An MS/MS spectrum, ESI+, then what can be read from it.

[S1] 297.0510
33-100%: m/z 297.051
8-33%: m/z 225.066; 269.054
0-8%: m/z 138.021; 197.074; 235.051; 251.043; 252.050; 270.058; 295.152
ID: Ion C15H9N2O5+, likely [M+H]+ of C15H8N2O5; structure open. It comes off at 155 s.

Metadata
MS platform: maXis
Run type: standard
Material: synthetic N-acyl amide mixture from C23:0 fatty acid
Method: LC-MS/MS positive mode, maXis Q-ToF
Study: Synthetic mixtures of acyl amides
Keywords: acyl amides, lipid
MassIVE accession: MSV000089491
